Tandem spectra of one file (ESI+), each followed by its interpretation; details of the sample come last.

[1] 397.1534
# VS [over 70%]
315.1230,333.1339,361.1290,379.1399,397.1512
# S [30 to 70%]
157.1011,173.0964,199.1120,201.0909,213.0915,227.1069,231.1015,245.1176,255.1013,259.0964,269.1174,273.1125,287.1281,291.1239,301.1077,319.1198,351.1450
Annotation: Likely calcium adduct ion: CaC15H32NO6Cl+. Confidence 0.68. Retention time: 193 s.

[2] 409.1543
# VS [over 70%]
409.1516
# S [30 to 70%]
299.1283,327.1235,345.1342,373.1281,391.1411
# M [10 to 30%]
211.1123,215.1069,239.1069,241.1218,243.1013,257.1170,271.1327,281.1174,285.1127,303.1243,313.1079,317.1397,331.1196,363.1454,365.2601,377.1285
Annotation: Reads as metal adduct ion. Confidence 0.58. Retention time: 193 s.

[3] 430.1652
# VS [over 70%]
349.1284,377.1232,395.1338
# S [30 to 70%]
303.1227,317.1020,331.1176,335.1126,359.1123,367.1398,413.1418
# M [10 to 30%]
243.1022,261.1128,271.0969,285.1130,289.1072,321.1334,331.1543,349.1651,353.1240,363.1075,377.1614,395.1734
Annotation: Reads as metal adduct ion. Confidence 0.60. Retention time: 193 s.

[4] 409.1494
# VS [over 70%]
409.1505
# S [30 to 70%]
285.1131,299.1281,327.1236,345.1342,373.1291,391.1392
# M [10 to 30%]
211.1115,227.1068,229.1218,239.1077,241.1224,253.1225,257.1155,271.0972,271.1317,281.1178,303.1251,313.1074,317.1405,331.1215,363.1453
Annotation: Tentatively Eurycomanone, C=C1C(O)C2(O)OCC34C(CC5C(C)=CC(=O)C(O)C5(C)C23)OC(=O)C(O)C14O or a related isomer (C20H24O9, [M+H]+). Confidence 0.56. Retention time: 195 s.
Peak assignments: 211.1115 = C15H15O+; 227.1068 = C15H15O2+; 229.1218 = C15H17O2+; 239.1077 = C16H15O2+; 241.1224 = C16H17O2+; 253.1225 = C17H17O2+; 271.0972 = C16H15O4+; 271.1317 = C17H19O3+; 281.1178 = C18H17O3+; 285.1131 = C17H17O4+; 299.1281 = C18H19O4+; 313.1074 = C18H17O5+; 327.1236 = C19H19O5+; 345.1342 = C19H21O6+; 363.1453 = C19H23O7+; 373.1291 = C20H21O7+; 391.1392 = C20H23O8+; 409.1505 = C20H25O9+ (precursor)
Structure candidates for C20H24O9 [M+H]+, most likely first: 0.19 Eurycomanone, C=C1C(O)C2(O)OCC34C(CC5C(C)=CC(=O)C(O)C5(C)C23)OC(=O)C(O)C14O; 0.09 CC1C(=O)OC2C(O)C34C5CC(C(C)(C)C)C36CC(=O)OC6OC4(C(=O)O5)C12O; 0.07 CC1=CC(=O)C(O)C2(C)C1CC1OC(=O)C(O)C3(O)C(C)C4(O)C(=O)OCC13C42; 0.65 something else

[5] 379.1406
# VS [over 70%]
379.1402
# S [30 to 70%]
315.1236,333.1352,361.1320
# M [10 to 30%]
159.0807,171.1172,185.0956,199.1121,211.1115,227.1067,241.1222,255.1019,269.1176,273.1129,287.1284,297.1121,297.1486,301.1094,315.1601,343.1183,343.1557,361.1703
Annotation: Composition C19H23O8+; not identified further. Confidence 0.98. Retention time: 195 s.
Peak assignments: 159.0807 = C11H11O+; 171.1172 = C13H15+; 185.0956 = C13H13O+; 199.1121 = C14H15O+; 211.1115 = C15H15O+; 227.1067 = C15H15O2+; 241.1222 = C16H17O2+; 255.1019 = C16H15O3+; 269.1176 = C17H17O3+; 273.1129 = C16H17O4+; 287.1284 = C17H19O4+; 297.1121 = C18H17O4+; 315.1236 = C18H19O5+; 333.1352 = C18H21O6+; 343.1183 = C19H19O6+; 379.1402 = C19H23O8+ (precursor)

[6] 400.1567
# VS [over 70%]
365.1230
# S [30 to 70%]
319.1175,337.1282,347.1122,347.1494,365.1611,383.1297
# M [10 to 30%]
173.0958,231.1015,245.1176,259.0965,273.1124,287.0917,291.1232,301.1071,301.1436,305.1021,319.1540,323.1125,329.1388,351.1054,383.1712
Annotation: Reads as metal adduct ion. Confidence 0.68. Retention time: 196 s.

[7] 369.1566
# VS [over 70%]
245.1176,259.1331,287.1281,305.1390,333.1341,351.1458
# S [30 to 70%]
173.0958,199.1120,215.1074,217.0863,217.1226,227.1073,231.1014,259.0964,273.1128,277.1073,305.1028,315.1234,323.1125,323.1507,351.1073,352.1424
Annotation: Likely formula C18H24O8 ([M+H]+, ion C18H25O8+). Confidence 0.88. Retention time: 197 s.
Peak assignments: 173.0958 = C12H13O+; 199.1120 = C14H15O+; 215.1074 = C14H15O2+; 217.0863 = C13H13O3+; 217.1226 = C14H17O2+; 227.1073 = C15H15O2+; 231.1014 = C14H15O3+; 245.1176 = C15H17O3+; 259.0964 = C15H15O4+; 259.1331 = C16H19O3+; 273.1128 = C16H17O4+; 277.1073 = C15H17O5+; 287.1281 = C17H19O4+; 305.1028 = C16H17O6+; 305.1390 = C17H21O5+; 315.1234 = C18H19O5+; 323.1125 = C16H19O7+; 323.1507 = C17H23O6+; 333.1341 = C18H21O6+; 351.1458 = C18H23O7+

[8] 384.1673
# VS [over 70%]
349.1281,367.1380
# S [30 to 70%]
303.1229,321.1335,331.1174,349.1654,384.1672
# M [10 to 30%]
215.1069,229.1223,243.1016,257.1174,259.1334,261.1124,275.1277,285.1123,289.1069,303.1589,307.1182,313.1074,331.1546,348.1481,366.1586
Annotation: Reads as metal adduct ion. Confidence 0.78. Retention time: 199 s.

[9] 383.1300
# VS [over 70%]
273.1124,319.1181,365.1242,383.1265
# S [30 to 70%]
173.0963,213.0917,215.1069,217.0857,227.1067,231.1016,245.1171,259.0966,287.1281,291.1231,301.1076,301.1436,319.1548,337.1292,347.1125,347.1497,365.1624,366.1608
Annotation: Likely calcium adduct ion: CaC18H28O4Cl+. Confidence 0.62. Retention time: 200 s.

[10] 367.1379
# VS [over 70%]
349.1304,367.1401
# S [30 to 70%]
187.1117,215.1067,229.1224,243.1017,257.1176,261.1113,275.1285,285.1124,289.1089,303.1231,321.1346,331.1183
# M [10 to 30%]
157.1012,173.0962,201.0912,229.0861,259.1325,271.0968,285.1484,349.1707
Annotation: Likely formula C18H22O8 ([M+H]+, ion C18H23O8+). Confidence 0.88. Retention time: 201 s.
Peak assignments: 157.1012 = C12H13+; 173.0962 = C12H13O+; 187.1117 = C13H15O+; 201.0912 = C13H13O2+; 215.1067 = C14H15O2+; 229.0861 = C14H13O3+; 229.1224 = C15H17O2+; 243.1017 = C15H15O3+; 257.1176 = C16H17O3+; 259.1325 = C16H19O3+; 261.1113 = C15H17O4+; 271.0968 = C16H15O4+; 275.1285 = C16H19O4+; 285.1124 = C17H17O4+; 303.1231 = C17H19O5+; 321.1346 = C17H21O6+; 331.1183 = C18H19O6+; 367.1401 = C18H23O8+ (precursor)

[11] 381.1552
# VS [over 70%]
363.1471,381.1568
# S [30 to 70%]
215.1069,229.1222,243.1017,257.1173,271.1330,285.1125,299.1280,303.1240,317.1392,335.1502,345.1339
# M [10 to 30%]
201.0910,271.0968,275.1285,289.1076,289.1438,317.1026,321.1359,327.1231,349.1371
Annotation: Likely formula C19H24O8 ([M+H]+, ion C19H25O8+). Confidence 0.94. Retention time: 201 s.
Peak assignments: 201.0910 = C13H13O2+; 215.1069 = C14H15O2+; 229.1222 = C15H17O2+; 243.1017 = C15H15O3+; 257.1173 = C16H17O3+; 271.0968 = C16H15O4+; 271.1330 = C17H19O3+; 275.1285 = C16H19O4+; 285.1125 = C17H17O4+; 289.1076 = C16H17O5+; 289.1438 = C17H21O4+; 299.1280 = C18H19O4+; 303.1240 = C17H19O5+; 317.1026 = C17H17O6+; 317.1392 = C18H21O5+; 327.1231 = C19H19O5+; 335.1502 = C18H23O6+; 345.1339 = C19H21O6+; 381.1568 = C19H25O8+ (precursor)

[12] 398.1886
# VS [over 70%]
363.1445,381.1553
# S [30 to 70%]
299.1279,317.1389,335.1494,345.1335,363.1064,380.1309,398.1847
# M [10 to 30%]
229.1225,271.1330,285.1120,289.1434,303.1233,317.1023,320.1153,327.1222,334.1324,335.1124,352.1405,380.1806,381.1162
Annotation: Unknown. Retention time: 201 s.

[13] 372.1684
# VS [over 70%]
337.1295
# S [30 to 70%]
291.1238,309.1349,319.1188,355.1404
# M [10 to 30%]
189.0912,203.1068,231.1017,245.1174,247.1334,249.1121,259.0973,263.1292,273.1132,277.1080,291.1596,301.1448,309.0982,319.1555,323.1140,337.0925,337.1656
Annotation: Likely calcium adduct ion: CaC16H30NO6+. Confidence 0.80. Retention time: 202 s.

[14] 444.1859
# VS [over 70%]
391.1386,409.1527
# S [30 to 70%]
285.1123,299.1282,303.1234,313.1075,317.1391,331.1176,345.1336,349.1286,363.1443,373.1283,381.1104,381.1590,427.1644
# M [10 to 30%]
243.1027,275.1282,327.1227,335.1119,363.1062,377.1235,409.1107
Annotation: Likely formula C20H26O10 ([M+NH4]+, ion C20H30NO10+). Confidence 0.97. Retention time: 202 s.
Peak assignments: 243.1027 = C15H15O3+; 275.1282 = C16H19O4+; 285.1123 = C17H17O4+; 299.1282 = C18H19O4+; 303.1234 = C17H19O5+; 313.1075 = C18H17O5+; 317.1391 = C18H21O5+; 327.1227 = C19H19O5+; 331.1176 = C18H19O6+; 335.1119 = C17H19O7+; 345.1336 = C19H21O6+; 349.1286 = C18H21O7+; 363.1062 = C18H19O8+; 363.1443 = C19H23O7+; 373.1283 = C20H21O7+; 377.1235 = C19H21O8+; 391.1386 = C20H23O8+

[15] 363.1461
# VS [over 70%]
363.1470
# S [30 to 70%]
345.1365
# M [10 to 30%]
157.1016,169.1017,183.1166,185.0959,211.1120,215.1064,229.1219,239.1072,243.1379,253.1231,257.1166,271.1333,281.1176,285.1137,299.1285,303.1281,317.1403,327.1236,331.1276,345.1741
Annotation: Candidate ion formulas, none certain: C20H19N4O3+ (85% of fragment height). Mass differences fit H2O to 345.1365, CH2O2 to 317.1403. Low-mass fragments fit 169.1017 C13H13+, 157.1016 C12H13+. Retention time: 203 s.

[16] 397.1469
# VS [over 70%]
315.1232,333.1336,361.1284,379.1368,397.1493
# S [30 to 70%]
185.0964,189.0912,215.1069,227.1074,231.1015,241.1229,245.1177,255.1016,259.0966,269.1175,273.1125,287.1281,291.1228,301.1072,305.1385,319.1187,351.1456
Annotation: Likely calcium adduct ion: CaC17H29N2O4S+. Confidence 0.71. Retention time: 204 s.

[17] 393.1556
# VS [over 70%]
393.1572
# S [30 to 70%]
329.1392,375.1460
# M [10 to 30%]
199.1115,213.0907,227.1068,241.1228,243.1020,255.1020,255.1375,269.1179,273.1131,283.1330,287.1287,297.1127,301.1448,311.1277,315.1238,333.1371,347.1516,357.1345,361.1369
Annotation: Candidate ion formulas, none certain: C21H21N4O4+ (95% of fragment height); C20H26ClN2O4+ (95% of fragment height). Top candidate: [M+H]+ of C21H20N4O4. Assuming C21H21N4O4+: main product ions: 375.1460 C21H19N4O3+, 357.1345 C21H17N4O2+, 347.1516 C20H19N4O2+, 329.1392 C20H17N4O+, 315.1238 C19H15N4O+, 283.1330 C18H19O3+, 269.1179 C17H17O3+, 255.1375 C17H19O2+, 255.1020 C16H15O3+, 243.1020 C15H15O3+, 241.1228 C16H17O2+, 227.1068 C15H15O2+, 213.0907 C14H13O2+, 199.1115 C14H15O+. Mass differences fit H2O to 375.1460, 2 H2O to 357.1345, CH2O2 to 347.1516, CH2O2 + H2O to 329.1392. Retention time: 205 s.

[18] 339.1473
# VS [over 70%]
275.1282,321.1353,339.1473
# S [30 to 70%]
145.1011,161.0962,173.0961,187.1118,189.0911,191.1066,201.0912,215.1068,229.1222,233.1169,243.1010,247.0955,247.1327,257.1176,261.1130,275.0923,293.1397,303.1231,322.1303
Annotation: Likely calcium adduct ion: CaC16H27O5+. Confidence 0.53. Retention time: 205 s.

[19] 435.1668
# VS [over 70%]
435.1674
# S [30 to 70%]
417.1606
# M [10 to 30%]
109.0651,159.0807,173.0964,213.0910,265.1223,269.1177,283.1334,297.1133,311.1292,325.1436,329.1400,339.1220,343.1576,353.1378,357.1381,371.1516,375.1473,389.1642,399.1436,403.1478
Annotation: Likely calcium adduct ion: CaC16H31N2O9+. Confidence 0.56. Retention time: 206 s.

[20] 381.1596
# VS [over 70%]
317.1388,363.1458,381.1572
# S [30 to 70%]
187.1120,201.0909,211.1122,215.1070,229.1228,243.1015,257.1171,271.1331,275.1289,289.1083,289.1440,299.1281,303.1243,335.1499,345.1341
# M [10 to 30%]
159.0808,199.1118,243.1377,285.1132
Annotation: Likely calcium adduct ion: CaC13H31N3O5S+. Confidence 0.74. Retention time: 206 s.

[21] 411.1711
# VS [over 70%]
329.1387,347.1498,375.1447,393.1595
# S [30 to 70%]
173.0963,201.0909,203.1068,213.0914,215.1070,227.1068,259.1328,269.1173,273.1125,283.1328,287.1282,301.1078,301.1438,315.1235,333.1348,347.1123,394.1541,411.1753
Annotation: Likely calcium adduct ion: CaC16H34NO6Cl+. A better scan would help confirm this. Confidence 0.71. Retention time: 206 s.

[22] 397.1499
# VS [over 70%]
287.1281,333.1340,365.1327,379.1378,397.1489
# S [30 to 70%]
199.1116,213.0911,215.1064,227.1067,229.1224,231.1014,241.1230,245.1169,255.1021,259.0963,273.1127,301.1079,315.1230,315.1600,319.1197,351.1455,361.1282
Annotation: Likely formula C19H24O9 ([M+H]+, ion C19H25O9+). Confidence 0.96. Retention time: 207 s.
Peak assignments: 199.1116 = C14H15O+; 213.0911 = C14H13O2+; 215.1064 = C14H15O2+; 227.1067 = C15H15O2+; 229.1224 = C15H17O2+; 231.1014 = C14H15O3+; 241.1230 = C16H17O2+; 245.1169 = C15H17O3+; 255.1021 = C16H15O3+; 259.0963 = C15H15O4+; 273.1127 = C16H17O4+; 287.1281 = C17H19O4+; 301.1079 = C17H17O5+; 315.1230 = C18H19O5+; 333.1340 = C18H21O6+; 351.1455 = C18H23O7+; 361.1282 = C19H21O7+; 379.1378 = C19H23O8+; 397.1489 = C19H25O9+ (precursor)

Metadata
Source given for the study: environmental samples
Instrument: Q Exactive
Sample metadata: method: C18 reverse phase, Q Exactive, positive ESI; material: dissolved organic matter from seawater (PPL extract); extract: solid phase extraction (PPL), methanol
Dataset: Lab ETNP 2017 and 2018
Repository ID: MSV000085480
